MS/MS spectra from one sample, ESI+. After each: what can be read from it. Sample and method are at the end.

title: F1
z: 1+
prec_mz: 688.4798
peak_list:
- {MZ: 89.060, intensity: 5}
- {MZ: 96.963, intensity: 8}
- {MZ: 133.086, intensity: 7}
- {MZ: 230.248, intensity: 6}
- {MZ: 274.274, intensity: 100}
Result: Ranked ion formulas (unconfirmed): C40H66NO8+ (53% of fragment height). If right, neutral C40H65NO8, [M+H]+. Assuming C40H66NO8+: fragments: 274.274 C16H36NO2+, 230.248 C14H32NO+. Observed at 70 s. Collision energy 27.5.

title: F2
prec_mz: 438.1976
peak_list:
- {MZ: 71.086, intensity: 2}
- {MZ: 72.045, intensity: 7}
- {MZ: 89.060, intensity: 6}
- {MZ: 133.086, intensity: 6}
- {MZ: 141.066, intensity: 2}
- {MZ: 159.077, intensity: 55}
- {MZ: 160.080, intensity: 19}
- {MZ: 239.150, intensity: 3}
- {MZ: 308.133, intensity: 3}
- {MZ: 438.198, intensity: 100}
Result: Low-mass fragments fit 159.077 C6H11N2O3+, 133.086 C6H13O3+, 89.060 C4H9O2+. Observed at 70 s. Collision energy 27.5.

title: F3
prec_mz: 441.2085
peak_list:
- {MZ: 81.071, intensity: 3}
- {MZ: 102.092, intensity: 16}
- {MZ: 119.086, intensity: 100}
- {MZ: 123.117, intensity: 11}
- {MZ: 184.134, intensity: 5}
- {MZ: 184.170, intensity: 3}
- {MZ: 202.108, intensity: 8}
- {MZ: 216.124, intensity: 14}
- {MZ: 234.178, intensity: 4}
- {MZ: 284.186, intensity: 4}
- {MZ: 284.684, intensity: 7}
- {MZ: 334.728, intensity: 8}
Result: Ranked ion formulas (unconfirmed): C17H33N2O11+ (77% of fragment height). If right, neutral C17H32N2O11, [M+H]+. Assuming C17H33N2O11+: assigned ions: 216.124 C10H18NO4+, 202.108 C9H16NO4+, 184.134 C10H18NO2+, 123.117 C9H15+, 119.086 C9H11+, 102.092 C5H12NO+. Observed at 71 s. Collision energy 27.5.

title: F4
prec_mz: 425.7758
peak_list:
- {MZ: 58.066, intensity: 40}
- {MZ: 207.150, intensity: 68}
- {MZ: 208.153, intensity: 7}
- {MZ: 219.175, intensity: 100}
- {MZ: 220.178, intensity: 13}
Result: Reads as multiply charged ion. Another ion of the same compound would help confirm this. Estimated probability 0.90. The spectrum may be mixed. Observed at 74 s. Collision energy 27.5.

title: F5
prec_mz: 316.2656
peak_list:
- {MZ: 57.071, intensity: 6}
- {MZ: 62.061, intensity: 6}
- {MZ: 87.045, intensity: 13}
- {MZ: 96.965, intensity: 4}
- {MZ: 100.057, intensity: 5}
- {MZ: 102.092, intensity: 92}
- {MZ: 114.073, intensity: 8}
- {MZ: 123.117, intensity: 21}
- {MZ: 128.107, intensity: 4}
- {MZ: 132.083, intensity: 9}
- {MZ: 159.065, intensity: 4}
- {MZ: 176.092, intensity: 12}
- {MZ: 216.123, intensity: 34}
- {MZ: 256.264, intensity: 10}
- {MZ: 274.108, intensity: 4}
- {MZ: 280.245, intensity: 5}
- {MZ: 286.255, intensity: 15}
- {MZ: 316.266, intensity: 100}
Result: Low-mass fragments fit 123.117 C9H15+, 102.092 C5H12NO+, 87.045 C4H7O2+. The spectrum may be mixed. Observed at 80 s. Collision energy 27.5.

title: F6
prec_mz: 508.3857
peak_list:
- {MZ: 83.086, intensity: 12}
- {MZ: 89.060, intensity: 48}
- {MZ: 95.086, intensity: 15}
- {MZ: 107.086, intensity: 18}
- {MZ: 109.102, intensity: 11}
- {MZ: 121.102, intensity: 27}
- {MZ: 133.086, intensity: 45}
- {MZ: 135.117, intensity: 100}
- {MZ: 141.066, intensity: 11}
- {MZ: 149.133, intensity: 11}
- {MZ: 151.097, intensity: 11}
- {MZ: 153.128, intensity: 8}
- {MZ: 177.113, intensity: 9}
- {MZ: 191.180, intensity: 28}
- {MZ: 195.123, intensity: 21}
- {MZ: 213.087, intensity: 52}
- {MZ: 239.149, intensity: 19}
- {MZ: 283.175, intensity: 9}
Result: C26H54NO8+; most likely C26H50O8 as [M+NH4]+. No structure assigned. Estimated probability 0.76. Observed at 84 s. Collision energy 27.5.
Peaks: 283.175 = C12H27O7+ | 239.149 = C10H23O6+ | 195.123 = C8H19O5+ | 191.180 = C14H23+ | 177.113 = C8H17O4+ | 153.128 = C10H17O+ | 151.097 = C6H15O4+ | 149.133 = C11H17+ | 135.117 = C10H15+ | 133.086 = C6H13O3+ | 121.102 = C9H13+ | 109.102 = C8H13+ | 107.086 = C8H11+ | 95.086 = C7H11+ | 89.060 = C4H9O2+ | 83.086 = C6H11+

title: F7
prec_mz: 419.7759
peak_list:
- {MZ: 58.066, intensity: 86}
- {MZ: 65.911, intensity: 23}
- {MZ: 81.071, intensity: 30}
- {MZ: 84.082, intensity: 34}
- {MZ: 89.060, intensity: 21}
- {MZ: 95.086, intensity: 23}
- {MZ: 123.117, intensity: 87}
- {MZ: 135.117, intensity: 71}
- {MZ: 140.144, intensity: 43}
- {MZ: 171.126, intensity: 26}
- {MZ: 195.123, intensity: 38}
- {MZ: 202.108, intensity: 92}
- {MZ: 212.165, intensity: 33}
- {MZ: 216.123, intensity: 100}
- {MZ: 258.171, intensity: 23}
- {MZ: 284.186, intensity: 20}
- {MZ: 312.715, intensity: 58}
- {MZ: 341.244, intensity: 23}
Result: Low-mass fragments fit 140.144 C9H18N+, 135.117 C10H15+, 123.117 C9H15+, 95.086 C7H11+, 89.060 C4H9O2+, 84.082 C5H10N+, 81.071 C6H9+. Possible markers: 89.060 (polyethylene glycol unit), 84.082 (lysine or pipecolate immonium). Observed at 84 s. Collision energy 27.5.

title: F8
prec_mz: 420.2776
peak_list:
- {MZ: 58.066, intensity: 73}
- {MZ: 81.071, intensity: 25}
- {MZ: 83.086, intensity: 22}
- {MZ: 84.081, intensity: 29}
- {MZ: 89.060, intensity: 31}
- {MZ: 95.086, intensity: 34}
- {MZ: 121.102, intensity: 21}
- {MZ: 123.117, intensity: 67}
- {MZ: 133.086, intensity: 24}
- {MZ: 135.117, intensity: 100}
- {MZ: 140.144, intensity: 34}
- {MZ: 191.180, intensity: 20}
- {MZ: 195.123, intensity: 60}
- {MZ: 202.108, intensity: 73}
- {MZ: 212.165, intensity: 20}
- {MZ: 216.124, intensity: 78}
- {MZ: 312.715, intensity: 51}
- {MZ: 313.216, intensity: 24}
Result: Low-mass fragments fit 140.144 C9H18N+, 135.117 C10H15+, 133.086 C6H13O3+, 123.117 C9H15+, 121.102 C9H13+, 95.086 C7H11+, 89.060 C4H9O2+, 84.081 C5H10N+, 83.086 C6H11+, 81.071 C6H9+. Possible markers: 133.086 (polyethylene glycol unit), 89.060 (polyethylene glycol unit), 84.081 (lysine or pipecolate immonium). The spectrum may be mixed. Observed at 85 s. Collision energy 27.5.

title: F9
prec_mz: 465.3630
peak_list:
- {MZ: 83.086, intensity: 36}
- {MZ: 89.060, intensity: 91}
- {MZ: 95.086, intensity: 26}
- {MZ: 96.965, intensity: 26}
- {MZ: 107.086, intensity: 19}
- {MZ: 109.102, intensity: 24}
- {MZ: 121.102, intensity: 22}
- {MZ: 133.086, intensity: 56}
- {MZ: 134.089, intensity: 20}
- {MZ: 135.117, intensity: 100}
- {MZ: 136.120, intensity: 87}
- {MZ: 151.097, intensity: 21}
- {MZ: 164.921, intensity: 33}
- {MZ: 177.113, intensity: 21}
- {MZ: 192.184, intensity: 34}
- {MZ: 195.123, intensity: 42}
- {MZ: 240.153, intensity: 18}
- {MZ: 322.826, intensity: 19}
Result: Low-mass fragments fit 151.097 C6H15O4+, 135.117 C10H15+, 133.086 C6H13O3+, 121.102 C9H13+, 109.102 C8H13+, 107.086 C8H11+, 95.086 C7H11+, 89.060 C4H9O2+, 83.086 C6H11+. Possible markers: 133.086 (polyethylene glycol unit), 89.060 (polyethylene glycol unit). Observed at 86 s. Collision energy 27.5.

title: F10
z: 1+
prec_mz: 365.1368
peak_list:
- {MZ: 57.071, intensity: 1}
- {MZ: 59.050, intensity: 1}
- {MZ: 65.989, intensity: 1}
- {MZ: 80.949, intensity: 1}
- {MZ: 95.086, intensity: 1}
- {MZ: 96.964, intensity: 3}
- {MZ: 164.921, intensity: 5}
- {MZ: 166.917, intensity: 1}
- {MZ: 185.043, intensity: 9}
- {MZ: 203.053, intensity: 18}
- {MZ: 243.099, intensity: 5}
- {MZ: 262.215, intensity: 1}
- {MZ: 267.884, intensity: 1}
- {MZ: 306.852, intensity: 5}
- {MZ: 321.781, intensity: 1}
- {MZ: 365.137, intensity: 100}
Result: Best ion formula, uncertain: C20H22NaO5+. Another ion of the same compound would help confirm this. Observed at 91 s. Collision energy 27.5.

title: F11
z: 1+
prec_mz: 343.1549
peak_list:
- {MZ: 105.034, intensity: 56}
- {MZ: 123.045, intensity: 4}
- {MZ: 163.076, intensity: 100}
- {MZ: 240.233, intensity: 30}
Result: [M+H]+ of C20H22O5; best candidate, uncertain: Di(propylene glycol) dibenzoate, CC(COCC(C)OC(=O)c1ccccc1)OC(=O)c1ccccc1. Estimated probability 0.59. Observed at 93 s. Collision energy 27.5.
Ranked candidates for C20H22O5 [M+H]+: Di(propylene glycol) dibenzoate, CC(COCC(C)OC(=O)c1ccccc1)OC(=O)c1ccccc1: 0.59 | 2-(2-benzoyloxypropoxy)propyl benzoate, CC(COC(=O)c1ccccc1)OCC(C)OC(=O)c1ccccc1: 0.11 | 3-(3-benzoyloxypropoxy)propyl benzoate, O=C(OCCCOCCCOC(=O)c1ccccc1)c1ccccc1: 0.10 | 2-(1-benzoyloxypropan-2-yloxy)propyl benzoate, CC(COC(=O)c1ccccc1)OC(C)COC(=O)c1ccccc1: 0.09 | other: 0.11
Peaks: 163.076 = C10H11O2+ | 123.045 = C7H7O2+ | 105.034 = C7H5O+

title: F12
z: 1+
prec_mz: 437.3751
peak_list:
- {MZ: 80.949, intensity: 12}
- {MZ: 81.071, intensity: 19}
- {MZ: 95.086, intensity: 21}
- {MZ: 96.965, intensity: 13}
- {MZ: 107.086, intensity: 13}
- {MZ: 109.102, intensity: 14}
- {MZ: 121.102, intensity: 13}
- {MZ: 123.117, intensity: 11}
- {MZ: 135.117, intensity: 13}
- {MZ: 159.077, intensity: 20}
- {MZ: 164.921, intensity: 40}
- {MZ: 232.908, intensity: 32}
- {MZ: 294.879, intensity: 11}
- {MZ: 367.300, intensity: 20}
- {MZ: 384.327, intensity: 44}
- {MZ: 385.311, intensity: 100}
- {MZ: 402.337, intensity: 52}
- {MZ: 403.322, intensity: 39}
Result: Precursor loses H2O + NH3 to 402.337. Low-mass fragments fit 159.077 C6H11N2O3+, 135.117 C10H15+, 123.117 C9H15+, 121.102 C9H13+, 109.102 C8H13+, 107.086 C8H11+, 95.086 C7H11+, 81.071 C6H9+. Observed at 96 s. Collision energy 27.5.

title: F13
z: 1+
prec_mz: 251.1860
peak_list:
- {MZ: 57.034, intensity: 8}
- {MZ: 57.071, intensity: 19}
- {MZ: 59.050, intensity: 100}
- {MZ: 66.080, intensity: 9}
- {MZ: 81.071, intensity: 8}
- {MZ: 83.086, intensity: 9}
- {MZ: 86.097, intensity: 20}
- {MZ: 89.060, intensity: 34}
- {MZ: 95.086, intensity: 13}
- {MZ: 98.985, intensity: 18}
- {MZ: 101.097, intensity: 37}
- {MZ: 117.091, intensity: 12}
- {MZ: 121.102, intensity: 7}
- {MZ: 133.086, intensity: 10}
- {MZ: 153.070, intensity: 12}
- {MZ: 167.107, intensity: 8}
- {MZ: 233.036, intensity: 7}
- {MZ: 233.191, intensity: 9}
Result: Low-mass fragments fit 133.086 C6H13O3+, 117.091 C6H13O2+, 101.097 C6H13O+, 89.060 C4H9O2+, 86.097 C5H12N+. Possible markers: 89.060 (polyethylene glycol unit), 86.097 (leucine or isoleucine immonium). The spectrum may be mixed. Observed at 98 s. Collision energy 27.5.

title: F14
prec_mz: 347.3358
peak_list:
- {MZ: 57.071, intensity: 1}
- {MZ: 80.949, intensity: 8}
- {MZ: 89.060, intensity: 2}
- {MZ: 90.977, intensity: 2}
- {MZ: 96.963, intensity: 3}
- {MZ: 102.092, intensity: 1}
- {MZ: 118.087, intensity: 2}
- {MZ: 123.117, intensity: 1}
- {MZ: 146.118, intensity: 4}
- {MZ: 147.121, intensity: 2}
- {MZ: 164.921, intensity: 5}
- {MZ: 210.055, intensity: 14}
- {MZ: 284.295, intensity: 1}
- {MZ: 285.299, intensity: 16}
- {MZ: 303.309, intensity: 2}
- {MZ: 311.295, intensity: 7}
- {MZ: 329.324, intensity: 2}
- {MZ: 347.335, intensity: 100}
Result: Composition C20H44NO3+; not identified further. The selected precursor is its M+1 isotope peak. Observed at 98 s. Collision energy 27.5.

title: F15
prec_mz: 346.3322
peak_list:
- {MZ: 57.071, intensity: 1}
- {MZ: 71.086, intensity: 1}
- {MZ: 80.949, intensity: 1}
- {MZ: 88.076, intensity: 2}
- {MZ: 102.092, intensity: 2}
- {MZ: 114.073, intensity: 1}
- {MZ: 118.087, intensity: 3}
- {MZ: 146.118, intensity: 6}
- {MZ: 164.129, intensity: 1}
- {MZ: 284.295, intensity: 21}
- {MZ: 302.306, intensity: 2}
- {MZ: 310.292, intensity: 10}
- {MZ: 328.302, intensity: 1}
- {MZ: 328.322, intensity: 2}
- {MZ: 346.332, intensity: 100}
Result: C20H44NO3+; most likely C20H43NO3 as [M+H]+. No structure assigned. Estimated probability 0.85. Observed at 100 s. Collision energy 27.5.
Ranked candidates for C20H43NO3 [M+H]+: CCCCCCCCCCCCCOCCCN(CCO)CCO (in silico): 0.12 | CC(C)CCCCCCCCCCOCCCN(CCO)CCO: 0.09 | other: 0.79
Peaks: 346.332 = precursor | 328.322 = C20H42NO2+ loss of H2O | 302.306 = C18H40NO2+ loss of C2H4O | 284.295 = C18H38NO+ loss of C2H6O2 | 164.129 = C7H18NO3+ | 146.118 = C7H16NO2+ | 118.087 = C5H12NO2+ | 102.092 = C5H12NO+ | 88.076 = C4H10NO+ | 71.086 = C5H11+ | 57.071 = C4H9+

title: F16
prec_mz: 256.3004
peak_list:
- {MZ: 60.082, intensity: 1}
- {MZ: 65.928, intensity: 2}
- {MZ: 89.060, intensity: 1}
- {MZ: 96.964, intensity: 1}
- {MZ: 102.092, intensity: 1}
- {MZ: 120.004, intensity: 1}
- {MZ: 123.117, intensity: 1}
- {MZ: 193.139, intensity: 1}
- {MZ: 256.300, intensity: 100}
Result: Best ion formula, uncertain: C17H38N+. Observed at 100 s. Collision energy 27.5.

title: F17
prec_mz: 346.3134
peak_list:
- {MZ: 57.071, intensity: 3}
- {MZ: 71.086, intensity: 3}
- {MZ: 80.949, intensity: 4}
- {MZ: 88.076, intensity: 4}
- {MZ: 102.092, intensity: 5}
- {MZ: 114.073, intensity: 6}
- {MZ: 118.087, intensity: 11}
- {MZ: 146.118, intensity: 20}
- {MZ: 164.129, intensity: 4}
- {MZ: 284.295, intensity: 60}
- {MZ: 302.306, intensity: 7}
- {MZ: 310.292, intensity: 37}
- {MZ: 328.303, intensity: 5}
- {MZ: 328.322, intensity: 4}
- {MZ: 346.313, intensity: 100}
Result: Precursor loses 2 H2O to 310.292. Low-mass fragments fit 146.118 C7H16NO2+, 118.087 C5H12NO2+, 102.092 C5H12NO+, 88.076 C4H10NO+, 71.086 C5H11+. The spectrum may be mixed. Observed at 101 s. Collision energy 27.5.

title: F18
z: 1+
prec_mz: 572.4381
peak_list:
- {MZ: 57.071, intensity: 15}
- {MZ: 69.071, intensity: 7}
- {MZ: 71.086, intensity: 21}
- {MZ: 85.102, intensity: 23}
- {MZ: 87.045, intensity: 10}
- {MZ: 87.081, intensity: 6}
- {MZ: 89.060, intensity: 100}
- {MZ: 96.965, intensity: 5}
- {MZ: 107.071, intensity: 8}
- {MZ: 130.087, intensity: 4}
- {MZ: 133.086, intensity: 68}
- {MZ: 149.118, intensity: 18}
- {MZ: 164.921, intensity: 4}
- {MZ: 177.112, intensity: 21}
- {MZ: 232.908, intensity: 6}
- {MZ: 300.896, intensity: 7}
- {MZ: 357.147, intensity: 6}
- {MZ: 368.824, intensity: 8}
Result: [M+NH4]+ of C28H58O10; a weak lead is CCCCCCCCCCOCCOCCOCCOCCOCCOCCOCCOCCOCCO or something close to it. Estimated probability 0.50. Observed at 109 s. Collision energy 27.5.
Ranked candidates for C28H58O10 [M+NH4]+: CCCCCCCCCCOCCOCCOCCOCCOCCOCCOCCOCCOCCO: 0.50 | CC(C)CCCCCCCOCCOCCOCCOCCOCCOCCOCCOCCOCCO: 0.04 | other: 0.46
Peaks: 177.112 = C8H17O4+ | 149.118 = C7H17O3+ | 133.086 = C6H13O3+ | 107.071 = C4H11O3+ | 89.060 = C4H9O2+ | 87.081 = C5H11O+ | 87.045 = C4H7O2+ | 85.102 = C6H13+ | 71.086 = C5H11+ | 69.071 = C5H9+ | 57.071 = C4H9+

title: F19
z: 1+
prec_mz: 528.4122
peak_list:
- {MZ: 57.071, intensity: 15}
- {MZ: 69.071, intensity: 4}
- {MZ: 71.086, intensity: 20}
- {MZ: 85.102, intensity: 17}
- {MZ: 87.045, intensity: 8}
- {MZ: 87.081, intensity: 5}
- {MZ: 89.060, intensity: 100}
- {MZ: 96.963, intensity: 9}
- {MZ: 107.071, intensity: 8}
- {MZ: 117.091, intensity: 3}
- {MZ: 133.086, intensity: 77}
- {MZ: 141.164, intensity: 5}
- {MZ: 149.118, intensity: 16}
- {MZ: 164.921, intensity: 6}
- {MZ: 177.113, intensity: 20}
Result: [M+NH4]+ of C26H54O9; a weak lead is CCCCCCCCCCOCCOCCOCCOCCOCCOCCOCCOCCO or something close to it. Estimated probability 0.69. Observed at 111 s. Collision energy 27.5.
Ranked candidates for C26H54O9 [M+NH4]+: CCCCCCCCCCOCCOCCOCCOCCOCCOCCOCCOCCO: 0.69 | other: 0.31
Peaks: 177.113 = C8H17O4+ | 149.118 = C7H17O3+ | 141.164 = C10H21+ | 133.086 = C6H13O3+ | 107.071 = C4H11O3+ | 89.060 = C4H9O2+ | 87.081 = C5H11O+ | 87.045 = C4H7O2+ | 85.102 = C6H13+ | 71.086 = C5H11+ | 69.071 = C5H9+ | 57.071 = C4H9+

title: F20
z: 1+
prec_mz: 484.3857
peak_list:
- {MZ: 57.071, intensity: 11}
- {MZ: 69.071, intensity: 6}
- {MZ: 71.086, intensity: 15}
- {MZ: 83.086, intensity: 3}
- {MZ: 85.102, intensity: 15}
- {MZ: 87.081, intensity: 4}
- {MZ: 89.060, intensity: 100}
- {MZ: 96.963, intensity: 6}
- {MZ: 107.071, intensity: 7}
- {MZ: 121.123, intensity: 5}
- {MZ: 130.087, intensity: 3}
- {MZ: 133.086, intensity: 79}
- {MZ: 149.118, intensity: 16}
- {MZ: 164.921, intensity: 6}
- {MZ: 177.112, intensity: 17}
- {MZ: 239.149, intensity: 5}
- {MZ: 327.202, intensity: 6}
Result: [M+NH4]+ of C24H50O8; a weak lead is CCCCCCCCCCOCCOCCOCCOCCOCCOCCOCCO or something close to it. Estimated probability 0.64. Observed at 114 s. Collision energy 27.5.
Ranked candidates for C24H50O8 [M+NH4]+: CCCCCCCCCCOCCOCCOCCOCCOCCOCCOCCO: 0.64 | other: 0.36
Peaks: 327.202 = C14H31O8+ | 239.149 = C10H23O6+ | 177.112 = C8H17O4+ | 149.118 = C7H17O3+ | 133.086 = C6H13O3+ | 107.071 = C4H11O3+ | 89.060 = C4H9O2+ | 85.102 = C6H13+ | 71.086 = C5H11+ | 69.071 = C5H9+ | 57.071 = C4H9+

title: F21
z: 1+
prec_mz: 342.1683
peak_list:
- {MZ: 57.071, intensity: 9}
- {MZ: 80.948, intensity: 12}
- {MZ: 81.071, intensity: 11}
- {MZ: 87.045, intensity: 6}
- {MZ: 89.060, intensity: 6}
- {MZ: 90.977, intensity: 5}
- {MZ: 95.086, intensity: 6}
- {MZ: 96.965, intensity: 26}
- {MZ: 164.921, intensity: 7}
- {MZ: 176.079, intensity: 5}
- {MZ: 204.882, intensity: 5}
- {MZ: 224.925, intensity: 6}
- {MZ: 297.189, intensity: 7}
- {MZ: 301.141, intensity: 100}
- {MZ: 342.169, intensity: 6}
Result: Best ion formula, uncertain: C18H25NNaO4+. Another ion of the same compound would help confirm this. Estimated probability 0.65. Observed at 115 s. Collision energy 27.5.
Peaks: 342.169 = precursor | 301.141 = C16H22NaO4+ loss of C2H3N | 95.086 = C7H11+ | 87.045 = C4H7O2+ | 81.071 = C6H9+ | 57.071 = C4H9+

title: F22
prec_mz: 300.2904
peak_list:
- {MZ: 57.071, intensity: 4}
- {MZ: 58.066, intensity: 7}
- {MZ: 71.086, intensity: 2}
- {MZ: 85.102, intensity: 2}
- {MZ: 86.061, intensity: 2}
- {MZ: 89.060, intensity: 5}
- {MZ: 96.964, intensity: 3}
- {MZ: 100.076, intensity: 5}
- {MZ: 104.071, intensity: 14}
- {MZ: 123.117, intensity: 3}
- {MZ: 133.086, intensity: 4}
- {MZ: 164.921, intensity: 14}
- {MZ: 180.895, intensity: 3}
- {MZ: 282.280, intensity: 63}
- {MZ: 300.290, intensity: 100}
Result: Composition C18H38NO2+; not identified further. This scan alone may not settle the call. Estimated probability 0.97. Observed at 116 s. Collision energy 27.5.
Ranked candidates for C18H37NO2 [M+H]+: 3-dehydro-sphinganine, CCCCCCCCCCCCCCCC(=O)C(N)CO: 0.10 | other: 0.90
Peaks: 300.290 = precursor | 282.280 = C18H36NO+ loss of H2O | 123.117 = C9H15+ | 104.071 = C4H10NO2+ | 100.076 = C5H10NO+ | 58.066 = C3H8N+ | 57.071 = C4H9+

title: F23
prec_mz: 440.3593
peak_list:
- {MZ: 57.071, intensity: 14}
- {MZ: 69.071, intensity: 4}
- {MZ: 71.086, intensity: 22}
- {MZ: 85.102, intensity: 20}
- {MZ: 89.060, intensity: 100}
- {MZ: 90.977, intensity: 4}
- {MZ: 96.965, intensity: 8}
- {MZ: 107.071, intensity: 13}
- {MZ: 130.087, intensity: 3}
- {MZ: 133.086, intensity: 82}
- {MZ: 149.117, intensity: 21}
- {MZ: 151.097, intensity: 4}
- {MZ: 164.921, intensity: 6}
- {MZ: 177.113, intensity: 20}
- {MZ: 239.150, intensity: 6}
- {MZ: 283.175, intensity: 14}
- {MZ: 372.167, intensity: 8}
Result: [M+NH4]+ of C22H46O7; a weak lead is CCCCCCCCCCOCCOCCOCCOCCOCCOCCO or something close to it. Class: Organooxygen compounds. Estimated probability 0.61. Observed at 117 s. Collision energy 27.5.
Ranked candidates for C22H46O7 [M+NH4]+: CCCCCCCCCCOCCOCCOCCOCCOCCOCCO: 0.61 | CC(C)CCCCCCCOCCOCCOCCOCCOCCOCCO: 0.06 | other: 0.33
Peaks: 283.175 = C12H27O7+ | 239.150 = C10H23O6+ | 177.113 = C8H17O4+ | 149.117 = C7H17O3+ | 133.086 = C6H13O3+ | 107.071 = C4H11O3+ | 89.060 = C4H9O2+ | 85.102 = C6H13+ | 71.086 = C5H11+ | 57.071 = C4H9+

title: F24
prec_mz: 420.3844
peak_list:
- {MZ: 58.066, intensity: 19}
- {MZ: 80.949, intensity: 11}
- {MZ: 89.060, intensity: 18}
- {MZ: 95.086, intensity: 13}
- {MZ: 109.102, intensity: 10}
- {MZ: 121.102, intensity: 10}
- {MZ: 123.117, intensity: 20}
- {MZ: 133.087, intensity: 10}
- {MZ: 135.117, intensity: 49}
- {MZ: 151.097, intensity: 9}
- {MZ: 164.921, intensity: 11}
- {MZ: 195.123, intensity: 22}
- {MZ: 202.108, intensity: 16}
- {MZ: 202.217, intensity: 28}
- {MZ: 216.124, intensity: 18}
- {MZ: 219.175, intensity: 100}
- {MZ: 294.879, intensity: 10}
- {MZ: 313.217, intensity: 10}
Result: Best ion formula, uncertain: C27H50NO2+. Estimated probability 0.82. The spectrum may be mixed. Observed at 118 s. Collision energy 27.5.
Ranked candidates for C27H46O2 [M+NH4]+: 7alpha-Hydroxycholesterol, CC(C)CCCC(C)C1CCC2C3C(O)C=C4CC(O)CCC4(C)C3CCC12C: 0.08 | 25-Hydroxycholesterol, CC(CCCC(C)(C)O)C1CCC2C3CC=C4CC(O)CCC4(C)C3CCC12C: 0.05 | 22R-hydroxycholesterol (LMST01010086), CC(C)CCC(O)C(C)C1CCC2C3CC=C4CC(O)CCC4(C)C3CCC12C: 0.03 | other: 0.84
Peaks: 219.175 = C15H23O+ | 202.217 = C12H28NO+ | 135.117 = C10H15+ | 123.117 = C9H15+ | 121.102 = C9H13+ | 109.102 = C8H13+ | 95.086 = C7H11+ | 58.066 = C3H8N+

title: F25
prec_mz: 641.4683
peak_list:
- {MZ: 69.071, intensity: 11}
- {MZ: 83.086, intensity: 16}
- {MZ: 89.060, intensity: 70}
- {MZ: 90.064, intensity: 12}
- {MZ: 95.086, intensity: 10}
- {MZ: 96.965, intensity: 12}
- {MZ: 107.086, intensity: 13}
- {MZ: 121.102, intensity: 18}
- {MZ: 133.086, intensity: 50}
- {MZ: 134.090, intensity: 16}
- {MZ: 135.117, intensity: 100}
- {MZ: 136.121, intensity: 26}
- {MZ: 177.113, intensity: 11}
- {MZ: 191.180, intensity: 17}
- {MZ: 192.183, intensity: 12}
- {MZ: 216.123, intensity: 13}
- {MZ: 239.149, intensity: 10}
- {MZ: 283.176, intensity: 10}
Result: Low-mass fragments fit 135.117 C10H15+, 133.086 C6H13O3+, 121.102 C9H13+, 107.086 C8H11+, 95.086 C7H11+, 89.060 C4H9O2+, 83.086 C6H11+. Possible markers: 133.086 (polyethylene glycol unit), 89.060 (polyethylene glycol unit). Observed at 120 s. Collision energy 27.5.

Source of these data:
Organism: Homo sapiens
Instrument: Thermo Q Exactive Orbitrap
Run details: extract: acetonitrile phase (polar lipids); clinical group: healthy; material: adipose tissue; chromatography: Reversed phase; Thermo Accucore C18 (150 x 2.1mm,2.6um); sample source: Abdominal WAT; extraction phase: ACN
Study: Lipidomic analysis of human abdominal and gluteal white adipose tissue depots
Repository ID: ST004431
